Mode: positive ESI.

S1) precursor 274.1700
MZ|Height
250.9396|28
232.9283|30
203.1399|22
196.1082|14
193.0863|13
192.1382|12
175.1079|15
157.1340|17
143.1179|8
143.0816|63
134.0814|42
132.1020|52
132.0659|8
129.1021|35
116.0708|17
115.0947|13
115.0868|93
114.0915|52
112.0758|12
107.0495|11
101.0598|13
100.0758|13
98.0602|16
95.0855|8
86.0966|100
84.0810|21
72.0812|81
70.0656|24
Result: Small ions: 157.1340 C8H17N2O+, 143.1179 C7H15N2O+, 129.1021 C6H13N2O+, 115.0868 C5H11N2O+, 114.0915 C6H12NO+, 112.0758 C6H10NO+, 100.0758 C5H10NO+, 98.0602 C5H8NO+, 95.0855 C7H11+, 86.0966 C5H12N+, 84.0810 C5H10N+, 72.0812 C4H10N+, 70.0656 C4H8N+. Often a marker: 86.0966 (leucine or isoleucine immonium), 84.0810 (lysine or pipecolate immonium), 70.0656 (proline immonium); isomers are possible. Eluted at 65 s.

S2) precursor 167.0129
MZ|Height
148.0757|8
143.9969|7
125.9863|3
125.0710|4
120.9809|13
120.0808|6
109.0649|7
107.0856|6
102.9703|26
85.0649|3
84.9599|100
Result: Likely inorganic or metal-containing ion. (p = 0.80). Eluted at 65 s.

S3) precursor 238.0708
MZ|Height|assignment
238.0712|8|C11H12NO5+ precursor
221.1285|12|
220.0956|5|
216.0543|3|
192.1011|9|
192.0656|47|C10H10NO3+
170.0451|5|C7H8NO4+
167.0901|5|
166.0864|23|C9H12NO2+
164.0707|20|C9H10NO2+
161.1073|3|
148.0754|4|C9H10NO+
142.0500|100|C6H8NO3+
137.1073|10|
121.0841|4|
121.0649|5|C8H9O+
120.0809|25|C8H10N+
114.0551|53|C5H8NO2+
101.0599|9|C5H9O2+
96.0443|4|
84.0809|5|
84.0446|21|C4H6NO+
81.0337|5|C5H5O+
72.0811|3|
70.0654|4|
68.0498|5|C4H6N+
55.0547|5|C4H7+
Result: [M+H]+ of C11H11NO5; best candidate, uncertain: O=C(CN1C(=O)CCC1C(=O)O)c1ccco1. (p = 0.55). Eluted at 63 s.
Possible structures for C11H11NO5 [M+H]+ (probability): O=C(CN1C(=O)CCC1C(=O)O)c1ccco1: 0.55 | none of these: 0.45

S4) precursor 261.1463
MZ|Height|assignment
244.1183|10|C11H18NO5+
233.0702|5|
215.0590|6|
207.0654|4|
198.1129|19|C10H16NO3+
197.1286|25|C10H17N2O2+
167.0819|5|C8H11N2O2+
162.0760|4|C6H12NO4+
143.1067|5|C8H15O2+
132.1021|62|C6H14NO2+
130.0500|15|C5H8NO3+
129.1025|5|C6H13N2O+
120.0809|4|
118.0862|9|C5H12NO2+
116.0705|5|C5H10NO2+
115.0367|7|
102.0552|9|C4H8NO2+
101.0598|9|C5H9O2+
100.0758|4|
99.0441|6|C5H7O2+
86.0966|100|C5H12N+
84.0809|7|C5H10N+
84.0446|39|C4H6NO+
81.0337|4|C5H5O+
72.0811|17|C4H10N+
71.0494|4|
70.0656|4|C4H8N+
69.0704|4|
Result: [M+H]+ of C11H20N2O5; a weak lead is gamma-Glutamylleucine, CC(C)CC(NC(=O)CCC(N)C(=O)O)C(=O)O or something close to it. (p = 0.64). Eluted at 64 s.
Possible structures for C11H20N2O5 [M+H]+ (probability): gamma-Glutamylleucine, CC(C)CC(NC(=O)CCC(N)C(=O)O)C(=O)O: 0.37 | gamma-Glu-Ile, CCC(C)C(NC(=O)CCC(N)C(=O)O)C(=O)O: 0.11 | 2-[[(4S)-4-amino-4-carboxybutanoyl]amino]hexanoic acid, CCCCC(NC(=O)CCC(N)C(=O)O)C(=O)O: 0.03 | none of these: 0.49

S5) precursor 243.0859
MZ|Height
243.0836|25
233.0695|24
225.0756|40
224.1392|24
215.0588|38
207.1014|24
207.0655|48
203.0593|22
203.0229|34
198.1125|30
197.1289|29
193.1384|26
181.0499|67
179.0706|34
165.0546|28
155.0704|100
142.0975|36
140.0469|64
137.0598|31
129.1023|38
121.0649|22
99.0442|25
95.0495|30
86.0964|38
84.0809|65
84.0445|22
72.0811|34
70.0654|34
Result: Mass differences fit H2O to 225.0756, 2 H2O to 207.0655, CH2O2 + H2O to 179.0706. Small ions: 155.0704 C8H11O3+, 121.0649 C8H9O+, 99.0442 C5H7O2+, 95.0495 C6H7O+, 84.0809 C5H10N+, 84.0445 C4H6NO+, 72.0811 C4H10N+, 70.0654 C4H8N+. Often a marker: 84.0809 (lysine or pipecolate immonium), 84.0445 (glutamate or glutamine fragment), 70.0654 (proline immonium); isomers are possible. Eluted at 64 s.

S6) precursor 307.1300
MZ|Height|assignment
307.1298|79|C15H19N2O5+ precursor
289.1521|8|
289.1186|24|C15H17N2O4+
271.1107|100|
207.1130|16|C11H15N2O2+
182.1177|10|C10H16NO2+
164.0711|7|C9H10NO2+
162.0568|27|
150.0579|25|
129.1025|51|C6H13N2O+
127.0390|8|C6H7O3+
120.0812|32|C8H10N+
116.0706|22|C5H10NO2+
114.0371|8|
113.0712|10|C5H9N2O+
111.0442|17|C6H7O2+
110.0709|7|
104.0532|9|
101.0598|24|C5H9O2+
100.0759|8|C5H10NO+
99.0441|7|C5H7O2+
86.0964|27|C5H12N+
84.0810|37|C5H10N+
83.0494|21|C5H7O+
81.0338|20|C5H5O+
72.0811|33|C4H10N+
70.0655|34|C4H8N+
55.0548|10|C4H7+
Result: Best ion formula, uncertain: C15H19N2O5+. May be an in-source fragment. (p = 0.67). Eluted at 66 s.

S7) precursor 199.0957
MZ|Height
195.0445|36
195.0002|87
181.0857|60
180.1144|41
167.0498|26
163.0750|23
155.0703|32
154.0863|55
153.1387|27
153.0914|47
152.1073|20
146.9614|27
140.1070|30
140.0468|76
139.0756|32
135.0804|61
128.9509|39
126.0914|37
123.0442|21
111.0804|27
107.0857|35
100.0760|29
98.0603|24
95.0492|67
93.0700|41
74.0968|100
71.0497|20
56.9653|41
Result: Mass differences fit H2O to 181.0857, CH2O2 to 153.0914, C2H4O2 to 139.0756, CH2O2 + H2O to 135.0804. Small ions: 155.0703 C8H11O3+, 154.0863 C8H12NO2+, 153.0914 C9H13O2+, 135.0804 C9H11O+, 126.0914 C7H12NO+, 123.0442 C7H7O2+, 111.0804 C7H11O+, 107.0857 C8H11+, 95.0492 C6H7O+, 93.0700 C7H9+, 71.0497 C4H7O+. Eluted at 67 s.

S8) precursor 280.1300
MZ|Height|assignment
263.1035|21|C13H15N2O4+
262.1062|16|
251.1753|11|
246.0760|51|
221.1290|10|C12H17N2O2+
221.0946|35|
203.1184|27|C12H15N2O+
200.0700|76|C12H10NO2+
188.0704|24|C11H10NO2+
180.1021|27|C10H14NO2+
180.0660|11|C9H10NO3+
177.1024|39|C10H13N2O+
175.0867|40|C10H11N2O+
166.0864|51|C9H12NO2+
149.0234|58|C8H5O3+
136.0758|21|C8H10NO+
136.0622|19|C7H8N2O+•
129.1022|37|C6H13N2O+
120.0807|100|C8H10N+
107.0857|12|C8H11+
101.0597|37|C5H9O2+
91.0542|20|C7H7+
87.0554|25|C3H7N2O+
86.0966|64|C5H12N+
84.0809|54|C5H10N+
72.0812|37|C4H10N+
70.0655|47|C4H8N+
57.0704|12|C4H9+
Result: [M+H]+ of C13H17N3O4; a weak lead is asparaginyl-phenylalanine, NC(=O)CC(N)C(=O)NC(Cc1ccccc1)C(=O)O or something close to it. Class: Carboxylic acids and derivatives. (p = 0.66). Eluted at 64 s.
Possible structures for C13H17N3O4 [M+H]+ (probability): asparaginyl-phenylalanine, NC(=O)CC(N)C(=O)NC(Cc1ccccc1)C(=O)O: 0.66 | none of these: 0.34

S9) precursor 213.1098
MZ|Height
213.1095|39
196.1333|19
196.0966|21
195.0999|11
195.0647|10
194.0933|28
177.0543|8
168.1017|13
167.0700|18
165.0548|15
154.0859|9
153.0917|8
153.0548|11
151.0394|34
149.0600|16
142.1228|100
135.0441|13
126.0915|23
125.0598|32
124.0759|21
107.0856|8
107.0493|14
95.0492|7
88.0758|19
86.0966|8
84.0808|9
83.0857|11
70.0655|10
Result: Mass differences fit H2O to 195.0999. Small ions: 153.0548 C8H9O3+, 88.0758 C4H10NO+, 84.0808 C5H10N+, 83.0857 C6H11+, 70.0655 C4H8N+. Eluted at 65 s.

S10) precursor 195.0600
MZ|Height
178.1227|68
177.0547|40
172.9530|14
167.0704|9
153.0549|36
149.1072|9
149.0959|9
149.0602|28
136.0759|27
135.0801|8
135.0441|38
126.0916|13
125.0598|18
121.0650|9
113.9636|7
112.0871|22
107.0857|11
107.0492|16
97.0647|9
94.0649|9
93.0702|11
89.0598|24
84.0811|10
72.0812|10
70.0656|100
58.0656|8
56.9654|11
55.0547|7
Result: Small ions: 136.0759 C8H10NO+, 121.0650 C8H9O+, 107.0857 C8H11+, 107.0492 C7H7O+, 94.0649 C6H8N+, 93.0702 C7H9+, 70.0656 C4H8N+, 55.0547 C4H7+. Often a marker: 136.0759 (tyrosine immonium), 70.0656 (proline immonium); isomers are possible. Eluted at 65 s.

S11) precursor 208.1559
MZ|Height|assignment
208.1556|30|C10H18N5+ precursor
191.1297|4|
191.1150|5|
163.0586|4|
163.0278|5|
162.0551|64|
149.1075|100|C9H13N2+
149.0605|3|
143.9970|7|
102.9703|3|
96.0445|8|
84.9599|17|
Result: Best ion formula, uncertain: C10H18N5+. The call may need more than this one scan. (p = 0.76). Eluted at 69 s.
Possible structures for C10H17N5 [M+H]+ (probability): 2-[4-(pyridin-2-ylamino)butyl]guanidine, NC(N)=NCCCCNc1ccccn1: 0.12 | none of these: 0.88

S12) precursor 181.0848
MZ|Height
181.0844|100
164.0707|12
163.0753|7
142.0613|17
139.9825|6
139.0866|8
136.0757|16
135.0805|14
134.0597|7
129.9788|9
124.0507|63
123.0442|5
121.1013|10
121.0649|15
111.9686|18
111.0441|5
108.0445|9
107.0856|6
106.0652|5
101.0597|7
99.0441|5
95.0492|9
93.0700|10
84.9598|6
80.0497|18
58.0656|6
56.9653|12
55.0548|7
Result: Mass differences fit H2O to 163.0753, CH2O2 to 135.0805, C2H4O2 to 121.0649. Small ions: 142.0613 C5H8N3O2+, 139.0866 C7H11N2O+, 136.0757 C8H10NO+, 135.0805 C9H11O+, 124.0507 C5H6N3O+, 123.0442 C7H7O2+, 121.1013 C9H13+, 121.0649 C8H9O+, 111.0441 C6H7O2+, 108.0445 C6H6NO+, 107.0856 C8H11+, 106.0652 C7H8N+, 101.0597 C5H9O2+, 99.0441 C5H7O2+, 95.0492 C6H7O+, 93.0700 C7H9+, 58.0656 C3H8N+, 55.0548 C4H7+. Often a marker: 136.0757 (tyrosine immonium); isomers are possible. Eluted at 67 s.

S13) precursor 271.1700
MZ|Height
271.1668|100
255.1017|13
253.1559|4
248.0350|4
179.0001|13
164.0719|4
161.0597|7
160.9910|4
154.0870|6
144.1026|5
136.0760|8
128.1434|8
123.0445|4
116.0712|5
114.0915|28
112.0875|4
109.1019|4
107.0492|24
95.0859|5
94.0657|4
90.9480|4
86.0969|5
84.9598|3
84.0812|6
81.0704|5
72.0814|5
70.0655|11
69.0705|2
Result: Small ions: 128.1434 C8H18N+, 123.0445 C7H7O2+, 109.1019 C8H13+, 107.0492 C7H7O+, 95.0859 C7H11+, 94.0657 C6H8N+, 86.0969 C5H12N+, 84.0812 C5H10N+, 81.0704 C6H9+, 72.0814 C4H10N+, 70.0655 C4H8N+, 69.0705 C5H9+. Often a marker: 86.0969 (leucine or isoleucine immonium), 84.0812 (lysine or pipecolate immonium), 70.0655 (proline immonium); isomers are possible. Eluted at 67 s.

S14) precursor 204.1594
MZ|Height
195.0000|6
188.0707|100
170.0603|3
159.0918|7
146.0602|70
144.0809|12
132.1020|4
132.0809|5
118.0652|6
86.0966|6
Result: The ion is C10H22NO3+. A better scan would help confirm this. Much of the strong signal is not assigned to this ion. Eluted at 67 s.

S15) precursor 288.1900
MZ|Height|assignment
196.1082|25|
192.1022|3|
178.0975|10|
171.1129|37|C8H15N2O2+
144.1216|5|
144.1023|7|C7H14NO2+
143.1180|100|C7H15N2O+
140.0344|3|
137.0597|3|
130.0862|4|
129.1022|5|C6H13N2O+
118.0864|9|C5H12NO2+
110.0713|4|C5H8N3+
105.0700|3|
101.0598|6|C5H9O2+
100.0756|4|
86.0965|9|C5H12N+
84.0810|9|C5H10N+
81.0337|4|
72.0811|71|C4H10N+
70.0655|7|C4H8N+
Result: [M+H]+ of C13H25N3O4; a weak lead is Ala-Val-Val, CC(N)C(=O)NC(C(=O)NC(C(=O)O)C(C)C)C(C)C or something close to it. (p = 0.60). Eluted at 63 s.
Possible structures for C13H25N3O4 [M+H]+ (probability): Ala-Val-Val, CC(N)C(=O)NC(C(=O)NC(C(=O)O)C(C)C)C(C)C: 0.60 | none of these: 0.40

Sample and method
Sample origin: Homo sapiens
MS platform: Q Exactive
Method: C18 positive ESI, Q Exactive
Material: feces
Extract: ethanol-water (9:1)
Clinical group: healthy
Title: Amerindians UrbanizationGradient
